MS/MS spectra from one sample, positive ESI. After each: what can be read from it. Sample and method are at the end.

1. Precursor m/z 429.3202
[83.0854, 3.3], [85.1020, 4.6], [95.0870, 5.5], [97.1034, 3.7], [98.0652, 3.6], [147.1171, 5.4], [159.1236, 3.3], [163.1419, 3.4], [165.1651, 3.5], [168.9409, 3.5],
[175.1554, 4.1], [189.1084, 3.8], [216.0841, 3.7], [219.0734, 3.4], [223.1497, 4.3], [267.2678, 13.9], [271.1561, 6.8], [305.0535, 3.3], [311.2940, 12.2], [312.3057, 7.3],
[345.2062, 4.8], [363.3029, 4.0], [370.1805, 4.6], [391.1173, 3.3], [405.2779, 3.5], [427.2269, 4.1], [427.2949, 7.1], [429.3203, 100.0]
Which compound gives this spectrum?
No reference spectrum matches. Formula: undetermined. Neutral losses: C6H10O5 to 267.2678. Fragments with one fitting formula: 159.1236 C6H15N4O+, 147.1171 C11H15+, 83.0854 C6H11+. Eluted at 503 s.

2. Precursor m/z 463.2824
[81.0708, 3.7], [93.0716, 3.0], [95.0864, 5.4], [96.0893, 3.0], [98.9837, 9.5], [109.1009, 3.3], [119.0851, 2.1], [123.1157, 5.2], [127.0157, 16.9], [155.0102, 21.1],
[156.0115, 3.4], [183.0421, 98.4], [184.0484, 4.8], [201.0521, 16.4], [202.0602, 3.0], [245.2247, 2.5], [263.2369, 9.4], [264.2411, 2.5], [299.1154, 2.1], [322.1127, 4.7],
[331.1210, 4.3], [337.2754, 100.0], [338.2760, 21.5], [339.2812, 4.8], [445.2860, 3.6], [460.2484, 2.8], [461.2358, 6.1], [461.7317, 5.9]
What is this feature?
Tentatively CCCCCC=CCC=CCCCCCCCC(=O)OCC(O)COP(=O)(O)OCC or a related isomer (C23H43O7P, [M+H]+). Eluted at 503 s.
Assigned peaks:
95.0864 = C7H11+
98.9837 = H4O4P+
127.0157 = C2H8O4P+
155.0102 = C3H8O5P+
183.0421 = C5H12O5P+
201.0521 = C5H14O6P+
263.2369 = C18H31O+
337.2754 = C21H37O3+
Chance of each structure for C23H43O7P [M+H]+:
CCCCCC=CCC=CCCCCCCCC(=O)OCC(O)COP(=O)(O)OCC: 0.41
CCCCCC=CCC=CCCCCCCCC(=O)OC(CO)COP(=O)(O)OCC (in silico): 0.05
not listed: 0.54

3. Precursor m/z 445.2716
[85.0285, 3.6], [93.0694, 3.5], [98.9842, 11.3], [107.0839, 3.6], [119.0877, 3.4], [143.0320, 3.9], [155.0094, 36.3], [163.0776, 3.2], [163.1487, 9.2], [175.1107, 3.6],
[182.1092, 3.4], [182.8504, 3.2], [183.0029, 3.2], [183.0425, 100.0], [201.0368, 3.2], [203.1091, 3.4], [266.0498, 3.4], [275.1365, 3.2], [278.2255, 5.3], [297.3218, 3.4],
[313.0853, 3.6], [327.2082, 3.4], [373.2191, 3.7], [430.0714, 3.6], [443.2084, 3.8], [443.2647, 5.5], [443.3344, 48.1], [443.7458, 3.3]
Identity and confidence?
Ion formula probably C23H42O6P+. This ion alone may not settle the call. Eluted at 505 s.
Assigned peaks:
98.9842 = H4O4P+
163.1487 = C12H19+
183.0425 = C5H12O5P+

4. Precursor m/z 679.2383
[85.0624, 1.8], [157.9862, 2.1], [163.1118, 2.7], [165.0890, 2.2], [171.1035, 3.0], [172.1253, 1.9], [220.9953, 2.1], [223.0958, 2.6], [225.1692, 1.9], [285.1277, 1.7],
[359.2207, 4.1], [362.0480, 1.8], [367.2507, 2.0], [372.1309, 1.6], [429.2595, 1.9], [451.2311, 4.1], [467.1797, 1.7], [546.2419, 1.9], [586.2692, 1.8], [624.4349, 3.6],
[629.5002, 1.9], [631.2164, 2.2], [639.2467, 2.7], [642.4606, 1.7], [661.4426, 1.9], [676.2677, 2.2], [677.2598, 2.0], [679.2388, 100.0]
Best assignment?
Ion formula probably C35H36N4NaO9+. This ion alone may not settle the call. Eluted at 505 s.
Assigned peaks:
163.1118 = C11H15O+
165.0890 = C8H14NaO2+
171.1035 = C12H13N+•
172.1253 = C13H16+•
225.1692 = C9H22N4NaO+
285.1277 = C21H17O+
362.0480 = C14H13NNaO9+
372.1309 = C20H19N3NaO3+
429.2595 = C33H33+
467.1797 = C23H28N2NaO7+
631.2164 = C34H32N4NaO7+
639.2467 = C35H35N4O8+
679.2388 = precursor

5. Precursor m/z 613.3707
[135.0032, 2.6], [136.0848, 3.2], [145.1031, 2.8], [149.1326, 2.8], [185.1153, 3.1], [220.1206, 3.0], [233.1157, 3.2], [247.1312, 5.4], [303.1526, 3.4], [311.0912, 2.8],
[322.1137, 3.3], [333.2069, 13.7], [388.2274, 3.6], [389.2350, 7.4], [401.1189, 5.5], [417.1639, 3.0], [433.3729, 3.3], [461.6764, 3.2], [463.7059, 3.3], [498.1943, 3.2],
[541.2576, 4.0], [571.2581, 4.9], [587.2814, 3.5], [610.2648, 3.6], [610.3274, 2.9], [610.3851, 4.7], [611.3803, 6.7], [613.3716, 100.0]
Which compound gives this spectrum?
Ion formula C34H54NaO8+; adduct and structure open. This scan alone may not settle the call. Eluted at 505 s.

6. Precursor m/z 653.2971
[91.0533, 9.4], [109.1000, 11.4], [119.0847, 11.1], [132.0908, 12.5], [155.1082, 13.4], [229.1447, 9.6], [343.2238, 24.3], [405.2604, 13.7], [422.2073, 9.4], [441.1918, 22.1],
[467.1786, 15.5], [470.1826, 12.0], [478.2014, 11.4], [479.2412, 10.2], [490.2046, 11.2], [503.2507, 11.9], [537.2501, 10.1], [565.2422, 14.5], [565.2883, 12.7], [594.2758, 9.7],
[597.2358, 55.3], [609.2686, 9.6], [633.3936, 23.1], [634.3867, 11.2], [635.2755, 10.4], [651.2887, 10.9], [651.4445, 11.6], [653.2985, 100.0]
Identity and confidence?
Ion formula probably C37H41N4O7+. Eluted at 507 s.
Assigned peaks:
119.0847 = C9H11+
229.1447 = C13H17N4+
343.2238 = C17H31N2O5+
422.2073 = C24H28N3O4+
470.1826 = C28H26N2O5+•
478.2014 = C31H28NO4+
479.2412 = C27H33N3O5+•
490.2046 = C35H26N2O+•
503.2507 = C25H35N4O7+
537.2501 = C32H33N4O4+
597.2358 = C33H33N4O7+
653.2985 = precursor

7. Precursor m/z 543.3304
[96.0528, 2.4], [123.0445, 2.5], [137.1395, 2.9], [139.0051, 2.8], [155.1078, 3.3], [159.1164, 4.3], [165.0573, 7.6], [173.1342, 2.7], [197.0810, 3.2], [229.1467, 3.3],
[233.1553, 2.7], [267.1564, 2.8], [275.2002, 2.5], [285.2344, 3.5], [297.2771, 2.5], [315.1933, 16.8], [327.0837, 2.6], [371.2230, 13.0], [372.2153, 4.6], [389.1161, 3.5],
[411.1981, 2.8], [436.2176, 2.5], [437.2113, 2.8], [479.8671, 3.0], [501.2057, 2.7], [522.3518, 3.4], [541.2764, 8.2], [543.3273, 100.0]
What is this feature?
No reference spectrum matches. Formula: undetermined. Fragments with one fitting formula: 159.1164 C12H15+, 123.0445 C7H7O2+. Eluted at 508 s.

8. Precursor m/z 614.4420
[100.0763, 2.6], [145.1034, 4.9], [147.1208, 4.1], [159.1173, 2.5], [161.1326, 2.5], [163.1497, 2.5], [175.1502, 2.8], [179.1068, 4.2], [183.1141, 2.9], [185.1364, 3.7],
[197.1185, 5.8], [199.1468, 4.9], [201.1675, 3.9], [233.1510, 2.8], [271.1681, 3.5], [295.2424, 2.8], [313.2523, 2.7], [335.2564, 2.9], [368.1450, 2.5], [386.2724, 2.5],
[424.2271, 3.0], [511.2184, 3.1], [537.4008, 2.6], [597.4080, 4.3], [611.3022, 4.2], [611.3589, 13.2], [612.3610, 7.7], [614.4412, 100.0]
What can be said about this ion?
Ion formula probably C37H60NO6+. Eluted at 517 s.

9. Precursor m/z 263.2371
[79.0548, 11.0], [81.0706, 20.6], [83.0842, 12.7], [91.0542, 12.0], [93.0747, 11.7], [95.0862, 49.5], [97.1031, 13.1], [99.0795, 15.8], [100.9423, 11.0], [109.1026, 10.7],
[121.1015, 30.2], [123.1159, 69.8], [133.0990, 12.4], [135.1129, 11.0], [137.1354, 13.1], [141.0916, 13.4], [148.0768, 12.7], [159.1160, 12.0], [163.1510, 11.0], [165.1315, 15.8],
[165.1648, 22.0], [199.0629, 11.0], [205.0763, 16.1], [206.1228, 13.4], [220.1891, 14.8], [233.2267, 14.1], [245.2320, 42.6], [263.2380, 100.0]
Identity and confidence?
Ion formula C18H31O+; adduct and structure open. May be an in-source fragment. Eluted at 518 s.

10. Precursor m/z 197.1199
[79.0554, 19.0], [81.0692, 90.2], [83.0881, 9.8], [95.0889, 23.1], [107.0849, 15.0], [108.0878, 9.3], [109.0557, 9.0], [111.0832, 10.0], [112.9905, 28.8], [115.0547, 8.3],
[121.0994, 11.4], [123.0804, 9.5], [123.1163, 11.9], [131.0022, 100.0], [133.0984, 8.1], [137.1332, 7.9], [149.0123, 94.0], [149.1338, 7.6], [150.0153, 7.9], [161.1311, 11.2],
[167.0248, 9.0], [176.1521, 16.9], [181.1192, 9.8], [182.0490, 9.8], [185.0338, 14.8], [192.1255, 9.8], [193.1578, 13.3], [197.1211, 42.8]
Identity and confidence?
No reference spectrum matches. Formula: undetermined. Fragments with one fitting formula: 137.1332 C10H17+. Eluted at 527 s.

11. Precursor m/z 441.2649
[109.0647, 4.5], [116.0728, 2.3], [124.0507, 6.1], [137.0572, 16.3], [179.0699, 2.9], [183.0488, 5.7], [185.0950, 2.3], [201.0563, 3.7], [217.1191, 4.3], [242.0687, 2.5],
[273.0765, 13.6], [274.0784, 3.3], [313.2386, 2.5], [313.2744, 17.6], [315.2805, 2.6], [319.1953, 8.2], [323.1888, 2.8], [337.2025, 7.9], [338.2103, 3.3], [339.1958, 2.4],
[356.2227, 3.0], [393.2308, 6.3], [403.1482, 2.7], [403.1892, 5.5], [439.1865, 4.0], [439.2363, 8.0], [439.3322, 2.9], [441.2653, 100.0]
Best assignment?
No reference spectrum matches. Formula: undetermined. Fragments with one fitting formula: 124.0507 C5H6N3O+, 109.0647 C7H9O+. Eluted at 528 s.

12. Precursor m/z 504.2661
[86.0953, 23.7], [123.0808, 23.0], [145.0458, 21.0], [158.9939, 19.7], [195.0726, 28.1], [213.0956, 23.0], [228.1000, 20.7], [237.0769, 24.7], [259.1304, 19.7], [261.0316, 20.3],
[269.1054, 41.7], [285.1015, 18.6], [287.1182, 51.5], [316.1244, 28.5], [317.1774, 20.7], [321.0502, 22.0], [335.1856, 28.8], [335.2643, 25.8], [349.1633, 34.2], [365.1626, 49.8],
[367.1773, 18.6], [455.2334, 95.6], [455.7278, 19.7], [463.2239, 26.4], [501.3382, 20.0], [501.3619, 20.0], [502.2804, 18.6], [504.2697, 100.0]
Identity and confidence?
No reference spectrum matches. Formula: undetermined. Fragments with one fitting formula: 123.0808 C8H11O+. Eluted at 529 s.

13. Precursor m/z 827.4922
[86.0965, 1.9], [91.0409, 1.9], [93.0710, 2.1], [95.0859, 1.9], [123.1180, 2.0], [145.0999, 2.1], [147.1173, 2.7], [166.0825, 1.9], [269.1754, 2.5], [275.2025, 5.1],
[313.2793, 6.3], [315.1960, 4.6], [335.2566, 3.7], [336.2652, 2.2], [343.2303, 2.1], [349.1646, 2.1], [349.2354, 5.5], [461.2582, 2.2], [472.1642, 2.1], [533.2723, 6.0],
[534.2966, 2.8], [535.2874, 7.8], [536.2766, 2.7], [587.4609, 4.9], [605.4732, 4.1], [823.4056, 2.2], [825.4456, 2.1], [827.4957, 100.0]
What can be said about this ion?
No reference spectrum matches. Formula: undetermined. Fragments with one fitting formula: 147.1173 C11H15+, 95.0859 C7H11+, 86.0965 C5H12N+. Possible markers: 86.0965 (leucine or isoleucine immonium). Eluted at 534 s.

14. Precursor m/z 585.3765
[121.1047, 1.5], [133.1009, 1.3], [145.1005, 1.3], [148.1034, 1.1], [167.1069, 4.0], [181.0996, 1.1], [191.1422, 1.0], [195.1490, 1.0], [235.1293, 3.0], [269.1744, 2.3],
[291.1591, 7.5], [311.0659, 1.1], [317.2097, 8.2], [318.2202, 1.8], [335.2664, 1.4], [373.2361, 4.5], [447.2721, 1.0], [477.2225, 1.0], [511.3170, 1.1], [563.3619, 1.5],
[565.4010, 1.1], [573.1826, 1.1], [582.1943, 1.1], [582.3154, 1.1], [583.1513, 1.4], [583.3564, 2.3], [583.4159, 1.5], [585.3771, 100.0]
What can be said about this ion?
Ion formula probably C33H54NaO7+. Eluted at 538 s.
Assigned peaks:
133.1009 = C10H13+
145.1005 = C11H13+
167.1069 = C10H15O2+
269.1744 = C15H25O4+
291.1591 = C17H23O4+
317.2097 = C18H30NaO3+
318.2202 = C20H30O3+•
373.2361 = C21H34NaO4+
447.2721 = C24H40NaO6+
585.3771 = precursor

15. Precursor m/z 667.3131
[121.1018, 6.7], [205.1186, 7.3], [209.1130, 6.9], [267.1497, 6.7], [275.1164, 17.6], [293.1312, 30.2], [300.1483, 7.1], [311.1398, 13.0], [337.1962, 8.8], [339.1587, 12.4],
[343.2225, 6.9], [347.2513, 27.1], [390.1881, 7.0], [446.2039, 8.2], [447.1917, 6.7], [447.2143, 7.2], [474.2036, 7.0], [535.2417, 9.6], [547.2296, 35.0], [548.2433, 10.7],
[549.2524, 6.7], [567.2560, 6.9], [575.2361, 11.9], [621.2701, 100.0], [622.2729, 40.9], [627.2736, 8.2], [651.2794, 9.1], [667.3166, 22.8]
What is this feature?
Ion formula probably C38H43N4O7+. Likely class: Tetrapyrroles and derivatives. Eluted at 540 s.
Assigned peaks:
121.1018 = C9H13+
205.1186 = C8H17N2O4+
209.1130 = C7H17N2O5+
267.1497 = C17H19N2O+
275.1164 = C15H17NO4+•
311.1398 = C18H19N2O3+
339.1587 = C21H23O4+
343.2225 = C17H31N2O5+
447.1917 = C26H27N2O5+
447.2143 = C23H31N2O7+
474.2036 = C27H28N3O5+
547.2296 = C30H33N3O7+•
548.2433 = C35H34NO5+
621.2701 = C36H37N4O6+
651.2794 = C37H39N4O7+
667.3166 = precursor
Chance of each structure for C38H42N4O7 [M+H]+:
CCOC(=O)CC(O)=c1c(C)c2[nH]c1=CC1=NC(=CC3=NC(=CC4=NC(=C2)C(C)=C4CCC(=O)OC)C(CCC(=O)OC)=C3C)C(C)=C1C: 0.10
C=Cc1c2[nH]c(c1C)C=C1N=C(C(=C(O)C(=O)OC)C3=NC(=CC4=NC(=C2)C(C)=C4CC)C(C)=C3C(=O)OC)C(CCC(=O)OCC)C1C: 0.04
COC(=O)CCC1=C(C)c2cc3[nH]c(cc4nc(cc5[nH]c(cc1n2)c(C)c5CCC(=O)OC)C(CCC(=O)OC)=C4C)c(C)c3C(C)=O: 0.04
not listed: 0.82

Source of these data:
Organism or sample type: Citrus sinensis
Mass spectrometer: maXis 4G
Preparation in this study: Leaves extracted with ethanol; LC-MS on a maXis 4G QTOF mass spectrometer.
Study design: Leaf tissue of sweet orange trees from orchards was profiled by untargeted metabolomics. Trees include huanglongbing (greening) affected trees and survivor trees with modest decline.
Extract: ethanol
Method: maXis 4G LC-MS
Material: leaf
Project: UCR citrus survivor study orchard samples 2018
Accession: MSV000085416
